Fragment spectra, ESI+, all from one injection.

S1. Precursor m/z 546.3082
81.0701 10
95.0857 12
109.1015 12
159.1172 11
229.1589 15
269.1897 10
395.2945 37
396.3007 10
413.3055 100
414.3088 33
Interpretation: Tentative composition C27H48NO8S+. RT = 255 s

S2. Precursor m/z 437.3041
97.1013 17 C7H13+
125.0963 18 C8H13O+
159.1171 18 C12H15+
187.1483 14 C14H19+
204.1750 100 C14H22N+
205.1783 14
267.2067 78 C15H27N2O2+
276.1955 28 C17H26NO2+
339.2288 16 C18H31N2O4+ (C6H10O lost)
437.3020 54 C24H41N2O5+ precursor
Interpretation: Tentative composition C24H41N2O5+. RT = 256 s

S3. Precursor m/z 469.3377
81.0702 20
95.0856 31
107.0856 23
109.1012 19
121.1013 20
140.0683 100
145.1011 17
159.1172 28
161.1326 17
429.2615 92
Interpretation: Small ions: 161.1326 C12H17+, 159.1172 C12H15+, 145.1011 C11H13+, 109.1012 C8H13+, 107.0856 C8H11+, 95.0856 C7H11+, 81.0702 C6H9+. No formula scored well. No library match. RT = 256 s

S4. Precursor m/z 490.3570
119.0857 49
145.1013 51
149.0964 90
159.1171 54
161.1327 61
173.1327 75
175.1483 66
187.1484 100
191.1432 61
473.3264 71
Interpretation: Small ions: 173.1327 C13H17+, 161.1327 C12H17+, 159.1171 C12H15+, 149.0964 C10H13O+, 145.1013 C11H13+, 119.0857 C9H11+. No formula scored well. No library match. RT = 256 s

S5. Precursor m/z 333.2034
81.0702 6 C6H9+
95.0857 7 C7H11+
109.1013 4 C8H13+
149.0601 18 C9H9O2+
262.1406 4
271.1457 5
279.2318 3
310.6768 9
311.1795 3
333.2037 100 C18H30NaO4+ precursor
Interpretation: Ion C18H30NaO4+, likely [M+Na]+ of C18H30O4; structure open. RT = 258 s

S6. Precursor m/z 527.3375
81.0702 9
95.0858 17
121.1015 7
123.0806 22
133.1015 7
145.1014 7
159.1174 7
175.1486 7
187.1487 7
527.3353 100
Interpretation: Small ions: 159.1174 C12H15+, 145.1014 C11H13+, 133.1015 C10H13+, 95.0858 C7H11+, 81.0702 C6H9+. No formula scored well. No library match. RT = 259 s

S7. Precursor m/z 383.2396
72.0811 10
81.0701 5 C6H9+
87.0442 5 C4H7O2+
95.0857 5 C7H11+
165.0909 6 C10H13O2+
319.1902 5
347.2791 3
364.3035 5
365.3188 5
383.2409 100 C19H36NaO6+ precursor
Interpretation: Tentative composition C19H36NaO6+. RT = 259 s

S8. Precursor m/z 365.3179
70.0656 39 C4H8N+
72.0812 100 C4H10N+
81.0703 15 C6H9+
119.0860 14 C9H11+
121.1012 14
259.2068 13
330.2787 39 C22H36NO+ (H2O + NH3 lost)
347.3062 51 C22H39N2O+ (H2O lost)
348.2861 20
365.3155 55 C22H41N2O2+ precursor
Interpretation: A weak lead: FA 18:3;O amide of putrescine, C22H40N2O2, [M+H]+. RT = 261 s

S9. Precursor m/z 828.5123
85.0286 47 C4H5O2+
97.0285 27 C5H5O2+
115.0392 9 C5H7O3+
127.0390 22 C6H7O3+
157.0497 16 C7H9O4+
175.0603 100 C7H11O5+
176.0637 6
337.1119 3
Interpretation: Ion C43H74NO14+, likely [M+NH4]+ of C43H70O14; structure open. RT = 262 s

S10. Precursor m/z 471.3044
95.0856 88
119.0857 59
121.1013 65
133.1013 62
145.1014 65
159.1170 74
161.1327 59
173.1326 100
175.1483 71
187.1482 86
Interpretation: Tentative formulas, best first: C36H39+ 0.51; C24H43N2O7+ 0.19. If C36H39+: main product ions: 187.1482 C14H19+, 175.1483 C13H19+, 173.1326 C13H17+, 161.1327 C12H17+, 159.1170 C12H15+, 145.1014 C11H13+, 133.1013 C10H13+, 119.0857 C9H11+, 95.0856 C7H11+. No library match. RT = 262 s

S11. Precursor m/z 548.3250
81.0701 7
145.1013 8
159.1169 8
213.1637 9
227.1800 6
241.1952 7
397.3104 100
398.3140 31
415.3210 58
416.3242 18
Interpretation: Ion C27H50NO8S+, likely [M+NH4]+ of C27H46O8S; structure open. RT = 263 s

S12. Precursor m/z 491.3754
95.0856 100 C7H11+
107.0856 72 C8H11+
119.0857 79 C9H11+
121.1013 74
133.1012 70 C10H13+
147.1169 73 C11H15+
159.1171 90 C12H15+
161.1327 100 C12H17+
173.1326 85 C13H17+
175.1483 78 C13H19+
Interpretation: Ion C30H51O5+, likely [M+H]+ of C30H50O5; structure open. RT = 263 s

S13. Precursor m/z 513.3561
81.0700 5 C6H9+
95.0857 7 C7H11+
107.0856 5 C8H11+
109.1014 5 C8H13+
159.1168 5 C12H15+
161.1329 4 C12H17+
173.1332 4 C13H17+
205.1346 5
373.2852 17
513.3569 100 C30H50NaO5+ precursor
Interpretation: Ion C30H50NaO5+, likely [M+Na]+ of C30H50O5; structure open. This ion alone may not settle the call. RT = 264 s

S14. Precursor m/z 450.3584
81.0701 11 C6H9+
95.0856 11 C7H11+
145.1011 11 C11H13+
159.1169 18 C12H15+
213.1639 12 C16H21+
355.2632 28 C24H35O2+ (C3H13NO2 lost)
397.3104 100 C27H41O2+ (2 H2O + NH3 lost)
398.3140 32
415.3210 34 C27H43O3+ (H2O + NH3 lost)
416.3244 11
Interpretation: Ion C27H48NO4+, likely [M+NH4]+ of C27H44O4; structure open. RT = 264 s.
Chance of each structure for C27H44O4 [M+NH4]+: 3beta,7alpha-Dihydroxy-5-cholestenoate, CC(CCCC(C)C1CCC2C3C(O)C=C4CC(O)CCC4(C)C3CCC12C)C(=O)O 17% | CC(CCCC(C)C1CCC2C3=CCC4CC(O)CCC4(C)C3CC(O)C21C)C(=O)O (in silico) 3% | not listed 80%

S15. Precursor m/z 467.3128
95.0857 100 C7H11+
107.0857 71 C8H11+
119.0855 79 C9H11+
133.1011 70 C10H13+
145.1012 89 C11H13+
159.1171 90 C12H15+
173.1326 87 C13H17+
175.1482 69 C13H19+
187.1481 83 C14H19+
201.1639 90 C15H21+
Interpretation: Tentative composition C30H43O4+. This ion alone may not settle the call. RT = 264 s

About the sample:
Species: Mus musculus
Instrument: Q Exactive
Run details: material: feces; strain: C57BL/6N; method: C18 UHPLC, Q Exactive, positive mode
Dataset: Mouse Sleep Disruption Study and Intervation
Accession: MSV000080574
